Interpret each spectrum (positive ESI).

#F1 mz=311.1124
294.1337 = 596
293.1518 = 857
293.1164 = 356
293.1018 = 999 C15H17O6+ (H2O lost)
279.1342 = 365
279.0987 = 651
275.0910 = 418 C15H15O5+ (2 H2O lost)
265.1054 = 662
261.1239 = 351
251.0911 = 392 C13H15O5+ (C2H4O2 lost)
247.0965 = 578 C14H15O4+ (CH2O2 + H2O lost)
233.0810 = 560 C13H13O4+ (C2H6O3 lost)
219.1018 = 502 C13H15O3+ (C2H4O4 lost)
215.0704 = 357 C13H11O3+ (C2H8O4 lost)
205.0862 = 702 C12H13O3+
201.0916 = 374 C13H13O2+
177.0911 = 401 C11H13O2+
161.0963 = 382 C11H13O+
Assignment: C15H19O7+; most likely C15H18O7 as [M+H]+. No structure assigned. RT 565 s.

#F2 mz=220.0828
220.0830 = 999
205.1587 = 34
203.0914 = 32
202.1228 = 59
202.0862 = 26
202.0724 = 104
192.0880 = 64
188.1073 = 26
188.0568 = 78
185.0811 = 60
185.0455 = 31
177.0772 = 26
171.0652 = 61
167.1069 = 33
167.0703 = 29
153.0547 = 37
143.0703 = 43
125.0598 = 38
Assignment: C9H10N5O2+; most likely C9H9N5O2 as [M+H]+. No structure assigned. RT 521 s.

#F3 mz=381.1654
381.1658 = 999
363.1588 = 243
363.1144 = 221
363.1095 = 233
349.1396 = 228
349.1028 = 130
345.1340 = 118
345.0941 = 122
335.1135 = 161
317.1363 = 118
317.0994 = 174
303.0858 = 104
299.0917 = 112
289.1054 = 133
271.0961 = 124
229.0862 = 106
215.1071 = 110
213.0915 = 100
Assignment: Likely calcium adduct ion: CaC18H31NO3S+. RT 549 s.

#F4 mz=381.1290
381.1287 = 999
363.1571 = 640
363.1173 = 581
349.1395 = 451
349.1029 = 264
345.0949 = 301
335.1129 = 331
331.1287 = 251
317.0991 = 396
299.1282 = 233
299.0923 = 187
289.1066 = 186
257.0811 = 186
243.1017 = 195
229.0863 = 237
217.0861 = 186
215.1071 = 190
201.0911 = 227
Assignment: Likely calcium adduct ion: CaC17H27NO4S+. RT 520 s.

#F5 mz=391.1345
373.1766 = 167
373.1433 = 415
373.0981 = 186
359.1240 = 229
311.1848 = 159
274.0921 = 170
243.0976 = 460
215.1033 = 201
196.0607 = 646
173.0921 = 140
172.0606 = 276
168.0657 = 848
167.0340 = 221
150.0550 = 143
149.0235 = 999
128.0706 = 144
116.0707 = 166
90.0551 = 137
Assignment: Formula candidates: C15H23N2O10+ 0.42. Neutral losses: C6H8O6 to 215.1033. Fragments with one fitting formula: 173.0921 C7H13N2O3+, 172.0606 C7H10NO4+, 168.0657 C8H10NO3+, 128.0706 C6H10NO2+, 116.0707 C5H10NO2+, 90.0551 C3H8NO2+. RT 495 s.

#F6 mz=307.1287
307.1306 = 999 C15H19N2O5+ precursor
290.1024 = 75 C15H16NO5+ (NH3 lost)
289.1577 = 76
289.1209 = 131
279.1355 = 73
275.1386 = 100
275.1027 = 157 C14H15N2O4+ (CH4O lost)
263.1395 = 90 C14H19N2O3+ (CO2 lost)
261.1249 = 67
248.0927 = 85 C13H14NO4+ (C2H5NO lost)
247.1083 = 69 C13H15N2O3+ (C2H4O2 lost)
245.1290 = 117 C14H17N2O2+ (CH2O3 lost)
243.1019 = 61
233.0928 = 56 C12H13N2O3+ (C3H6O2 lost)
230.0811 = 85 C13H12NO3+ (C2H7NO2 lost)
215.1070 = 72 C14H15O2+ (CH4N2O3 lost)
201.0914 = 91 C13H13O2+
159.0807 = 87 C11H11O+
Assignment: Tentative composition C15H19N2O5+. RT 587 s.

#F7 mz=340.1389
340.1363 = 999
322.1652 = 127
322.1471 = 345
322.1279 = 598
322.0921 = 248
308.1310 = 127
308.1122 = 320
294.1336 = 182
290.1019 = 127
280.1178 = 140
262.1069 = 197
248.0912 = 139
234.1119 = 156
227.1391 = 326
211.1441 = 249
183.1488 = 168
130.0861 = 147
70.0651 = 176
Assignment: Neutral losses: H2O to 322.1279, CH4O to 308.1122, CH2O2 to 294.1336, C2H4O2 to 280.1178. Fragments with one fitting formula: 130.0861 C6H12NO2+, 70.0651 C4H8N+. RT 531 s.

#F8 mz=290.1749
290.1751 = 999 C17H24NO3+ precursor
273.1329 = 24
272.1278 = 20
272.0551 = 20
255.1232 = 19
255.0864 = 21
237.1122 = 19
230.1288 = 48
227.1278 = 42
185.1170 = 22 C10H17O3+
179.0701 = 19 C10H11O3+
169.0862 = 97 C9H13O3+
167.1065 = 22 C10H15O2+
144.1017 = 60 C7H14NO2+
127.0753 = 38 C7H11O2+
101.0596 = 20 C5H9O2+
99.0440 = 22 C5H7O2+
84.0808 = 67 C5H10N+
Assignment: Tentative composition C17H24NO3+. RT 574 s.

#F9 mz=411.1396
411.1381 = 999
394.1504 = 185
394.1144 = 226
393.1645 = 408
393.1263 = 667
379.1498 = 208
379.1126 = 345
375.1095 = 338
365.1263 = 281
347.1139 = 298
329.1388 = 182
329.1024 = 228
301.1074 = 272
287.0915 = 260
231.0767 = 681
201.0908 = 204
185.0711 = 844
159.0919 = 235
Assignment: Neutral losses: NH3 to 394.1144, CH4O to 379.1126, C6H12O6 to 231.0767. Fragments with one fitting formula: 159.0919 C10H11N2+. RT 516 s.

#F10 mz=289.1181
289.1186 = 962 C15H17N2O4+ precursor
272.0918 = 26
271.1078 = 999 C15H15N2O3+ (H2O lost)
244.0975 = 30
243.1021 = 33
229.0975 = 66 C13H13N2O2+ (C2H4O2 lost)
218.0255 = 27
215.1064 = 24
201.0912 = 22
176.0918 = 630
171.1379 = 20
159.0655 = 35
158.0814 = 38
144.0656 = 172 C6H10NO3+
127.0391 = 30
116.0707 = 89 C5H10NO2+
86.0965 = 182 C5H12N+
84.0445 = 37
Assignment: Tentative composition C15H17N2O4+. This scan alone may not settle the call. RT 522 s.

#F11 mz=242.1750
242.1751 = 999 C13H24NO3+ precursor
224.1646 = 35 C13H22NO2+ (H2O lost)
224.1279 = 21
224.0911 = 29
210.1126 = 24
210.0762 = 42
200.0918 = 15
196.0970 = 18
182.1178 = 170 C10H16NO2+ (C3H8O lost)
182.0814 = 55
168.1021 = 25 C9H14NO2+ (C4H10O lost)
168.0655 = 15
150.0914 = 22
150.0552 = 17
138.1278 = 56 C9H16N+
122.0965 = 129 C8H12N+
100.0757 = 99 C5H10NO+
95.0856 = 14 C7H11+
Assignment: C13H24NO3+; most likely C13H23NO3 as [M+H]+. No structure assigned. RT 499 s.

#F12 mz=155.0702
155.0704 = 395 C8H11O3+ precursor
137.1325 = 124
137.0962 = 375
137.0598 = 193 C8H9O2+ (H2O lost)
137.0235 = 103
127.0755 = 116 C7H11O2+ (CO lost)
119.0856 = 120
111.0441 = 108 C6H7O2+ (C2H4O lost)
109.1013 = 999
109.0649 = 268 C7H9O+ (CH2O2 lost)
99.0441 = 192 C5H7O2+ (C3H4O lost)
97.0649 = 182 C6H9O+ (C2H2O2 lost)
95.0856 = 674
95.0492 = 529 C6H7O+ (C2H4O2 lost)
93.0700 = 174 C7H9+ (CH2O3 lost)
81.0700 = 455 C6H9+ (C2H2O3 lost)
71.0493 = 130 C4H7O+ (C4H4O2 lost)
67.0544 = 505 C5H7+ (C3H4O3 lost)
Assignment: C8H11O3+; most likely C8H10O3 as [M+H]+. No structure assigned. RT 495 s.

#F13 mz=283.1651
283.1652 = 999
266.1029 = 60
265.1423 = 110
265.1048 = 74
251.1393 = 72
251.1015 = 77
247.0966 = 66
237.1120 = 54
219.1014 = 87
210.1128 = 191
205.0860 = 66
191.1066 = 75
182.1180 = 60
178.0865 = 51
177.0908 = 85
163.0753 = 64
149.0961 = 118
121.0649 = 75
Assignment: Neutral losses: CH4O to 251.1393. Fragments with one fitting formula: 149.0961 C10H13O+, 121.0649 C8H9O+. RT 566 s.

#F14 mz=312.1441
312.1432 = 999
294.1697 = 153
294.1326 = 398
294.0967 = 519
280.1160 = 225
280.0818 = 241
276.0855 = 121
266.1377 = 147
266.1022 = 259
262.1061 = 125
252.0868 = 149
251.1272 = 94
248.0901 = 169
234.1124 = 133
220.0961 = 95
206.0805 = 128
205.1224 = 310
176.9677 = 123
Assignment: C15H22NO6+; most likely C15H21NO6 as [M+H]+. No structure assigned. RT 499 s.

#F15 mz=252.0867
252.0867 = 999 C12H14NO5+ precursor
234.1486 = 63
234.1120 = 110
234.0762 = 255 C12H12NO4+ (H2O lost)
234.0395 = 28
224.1283 = 29
224.0915 = 32 C11H14NO4+ (CO lost)
220.0969 = 127
220.0608 = 59 C11H10NO4+ (CH4O lost)
220.0238 = 31
206.1178 = 85
206.0813 = 45 C11H12NO3+ (CH2O2 lost)
192.1021 = 42
192.0658 = 42 C10H10NO3+ (C2H4O2 lost)
190.0865 = 115 C11H12NO2+ (CH2O3 lost)
178.0864 = 29 C10H12NO2+ (C2H2O3 lost)
174.0917 = 37 C11H12NO+ (CH2O4 lost)
157.0497 = 33 C7H9O4+ (C5H5NO lost)
Assignment: Tentative composition C12H14NO5+. This spectrum alone may not be enough to confirm it. RT 542 s.
Chance of each structure for C12H13NO5 [M+H]+: Phenylacetylaspartic acid, O=C(O)CC(NC(=O)Cc1ccccc1)C(=O)O (0.50); other (0.50)

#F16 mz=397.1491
379.1476 = 999
379.1007 = 934
365.1334 = 579
361.1261 = 745
361.0910 = 566
351.1059 = 630
347.1246 = 448
343.1170 = 444 C19H19O6+ (3 H2O lost)
333.1338 = 451 C18H21O6+ (CH2O2 + H2O lost)
333.0948 = 625
319.0817 = 422 C16H15O7+ (C3H10O2 lost)
315.1225 = 449 C18H19O5+ (CH6O4 lost)
305.1024 = 398 C16H17O6+ (C3H8O3 lost)
291.0863 = 419 C15H15O6+
287.0911 = 413 C16H15O5+
273.1121 = 433 C16H17O4+
259.0966 = 469 C15H15O4+
215.1068 = 439 C14H15O2+
Assignment: C19H25O9+; most likely C19H24O9 as [M+H]+. No structure assigned. RT 535 s.

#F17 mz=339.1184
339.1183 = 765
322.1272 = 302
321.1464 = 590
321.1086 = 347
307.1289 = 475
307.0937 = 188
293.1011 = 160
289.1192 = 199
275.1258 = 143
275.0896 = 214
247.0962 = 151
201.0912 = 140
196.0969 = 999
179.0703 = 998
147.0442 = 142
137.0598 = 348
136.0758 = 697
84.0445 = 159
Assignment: Formula candidates: C15H19N2O7+ 0.85. Top candidate: [M+H]+ of C15H18N2O7. Assuming C15H19N2O7+: assigned ions: 321.1086 C15H17N2O6+, 307.0937 C14H15N2O6+, 247.0962 C14H15O4+, 201.0912 C13H13O2+, 196.0969 C10H14NO3+, 179.0703 C10H11O3+, 147.0442 C9H7O2+, 137.0598 C8H9O2+, 136.0758 C8H10NO+, 84.0445 C4H6NO+. Neutral losses: H2O to 321.1086. RT 490 s.

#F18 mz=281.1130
281.1130 = 999 C13H17N2O5+ precursor
264.1233 = 241
263.1039 = 323
263.0884 = 209
249.1227 = 510
249.0867 = 656 C12H13N2O4+ (CH4O lost)
235.0959 = 280
222.0764 = 244 C11H12NO4+ (C2H5NO lost)
217.0863 = 231
204.0658 = 224 C11H10NO3+ (C2H7NO2 lost)
203.0701 = 207 C12H11O3+ (CH6N2O2 lost)
193.0861 = 233 C11H13O3+ (C2H4N2O2 lost)
189.0909 = 239 C12H13O2+ (CH4N2O3 lost)
176.0710 = 247 C10H10NO2+
175.0755 = 201 C11H11O2+
148.0760 = 225 C9H10NO+
133.0651 = 218 C9H9O+
117.0547 = 510 C5H9O3+
Assignment: C13H17N2O5+; most likely C13H16N2O5 as [M+H]+. No structure assigned. RT 561 s.
Chance of each structure for C13H16N2O5 [M+H]+: NC(=O)CC(NC(Cc1ccccc1)C(=O)O)C(=O)O (0.16); other (0.84)

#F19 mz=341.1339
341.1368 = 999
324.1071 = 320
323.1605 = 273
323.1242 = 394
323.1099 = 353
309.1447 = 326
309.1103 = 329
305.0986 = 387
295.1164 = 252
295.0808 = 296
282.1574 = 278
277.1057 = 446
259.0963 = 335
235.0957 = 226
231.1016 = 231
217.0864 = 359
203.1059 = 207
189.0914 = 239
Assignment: Tentative composition C15H21N2O7+. This ion alone may not settle the call. RT 492 s.

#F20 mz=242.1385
242.1387 = 986 C12H20NO4+ precursor
214.1440 = 19
210.1125 = 53 C11H16NO3+ (CH4O lost)
210.0761 = 23
182.1177 = 999 C10H16NO2+ (C2H4O2 lost)
182.0816 = 29
168.1020 = 63 C9H14NO2+ (C3H6O2 lost)
150.0914 = 76 C9H12NO+ (C3H8O3 lost)
140.0708 = 23
138.1277 = 17
126.0550 = 30
123.0804 = 33
122.0965 = 739 C8H12N+
108.0808 = 16
100.0757 = 27
95.0856 = 76 C7H11+
88.0394 = 63 C3H6NO2+
80.0495 = 25
Assignment: [M+H]+ of C12H19NO4; best candidate, uncertain: C=C(C)C1CNC(C(=O)OC)C1CC(=O)OC. Likely class: Carboxylic acids and derivatives. RT 501 s.
Chance of each structure for C12H19NO4 [M+H]+: C=C(C)C1CNC(C(=O)OC)C1CC(=O)OC (0.63); other (0.37)

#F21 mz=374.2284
374.2330 = 323 C17H32N3O6+ precursor
358.0675 = 64
357.1175 = 78
339.1440 = 73
339.1087 = 131
293.1017 = 62
275.1610 = 89 C12H23N2O5+ (C5H9NO lost)
229.1552 = 119 C11H21N2O3+
199.1442 = 190 C10H19N2O2+
176.0919 = 999 C7H14NO4+
171.1492 = 429 C9H19N2O+
158.0814 = 51 C7H12NO3+
144.0656 = 280 C6H10NO3+
116.0706 = 224 C5H10NO2+
91.0575 = 92
86.0966 = 72 C5H12N+
84.0446 = 96 C4H6NO+
72.0809 = 375 C4H10N+
Assignment: Tentative composition C17H32N3O6+. This spectrum alone may not be enough to confirm it. RT 549 s.

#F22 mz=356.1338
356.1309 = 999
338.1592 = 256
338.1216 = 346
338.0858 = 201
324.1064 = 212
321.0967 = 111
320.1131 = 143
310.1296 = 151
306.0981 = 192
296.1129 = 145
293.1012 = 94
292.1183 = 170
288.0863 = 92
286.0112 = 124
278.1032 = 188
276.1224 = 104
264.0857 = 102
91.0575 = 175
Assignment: Neutral losses: 2 H2O to 320.1131, CH2O2 to 310.1296, C2H4O2 to 296.1129, CH2O2 + H2O to 292.1183. RT 509 s.

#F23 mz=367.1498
367.1498 = 999 C17H23N2O7+ precursor
349.1782 = 192
349.1389 = 291 C17H21N2O6+ (H2O lost)
349.0883 = 221
335.1587 = 140
335.1249 = 355 C16H19N2O6+ (CH4O lost)
331.1154 = 232
321.0945 = 170
317.1133 = 159 C16H17N2O5+ (CH6O2 lost)
307.1316 = 155
303.1229 = 159
303.0865 = 129 C16H15O6+ (CH8N2O lost)
285.1126 = 130
243.1018 = 149 C15H15O3+
231.1019 = 124 C14H15O3+
229.0860 = 146 C14H13O3+
215.1068 = 145 C14H15O2+
201.0910 = 135 C13H13O2+
Assignment: Tentative composition C17H23N2O7+. This ion alone may not settle the call. RT 572 s.

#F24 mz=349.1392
349.1395 = 999 C17H21N2O6+ precursor
331.1671 = 70
331.1319 = 184
331.0934 = 35
317.1141 = 135 C16H17N2O5+ (CH4O lost)
305.1497 = 49 C16H21N2O4+ (CO2 lost)
303.1348 = 62 C16H19N2O4+ (CH2O2 lost)
303.1204 = 35
299.1027 = 44 C16H15N2O4+ (CH6O2 lost)
289.1188 = 47 C15H17N2O4+ (C2H4O2 lost)
285.1122 = 44
271.1089 = 37 C15H15N2O3+ (C2H6O3 lost)
257.1175 = 46 C16H17O3+ (CH4N2O3 lost)
257.0807 = 48 C15H13O4+ (C2H8N2O2 lost)
243.1019 = 37 C15H15O3+
216.0472 = 58
199.1120 = 35 C14H15O+
185.0966 = 41 C13H13O+
Assignment: Composition C17H21N2O6+; not identified further. This scan alone may not settle the call. RT 523 s.

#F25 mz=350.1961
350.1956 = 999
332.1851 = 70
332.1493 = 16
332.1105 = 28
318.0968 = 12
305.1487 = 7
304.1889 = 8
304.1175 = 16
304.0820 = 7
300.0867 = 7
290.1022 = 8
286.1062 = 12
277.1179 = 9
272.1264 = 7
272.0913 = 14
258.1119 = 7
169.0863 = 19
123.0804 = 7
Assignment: Tentative composition C19H28NO5+. RT 540 s.

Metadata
Source given for the study: environmental samples
Sample: method: laboratory 24; material: algae extract 45% in marine DOM; extract: PPL solid-phase extraction
Data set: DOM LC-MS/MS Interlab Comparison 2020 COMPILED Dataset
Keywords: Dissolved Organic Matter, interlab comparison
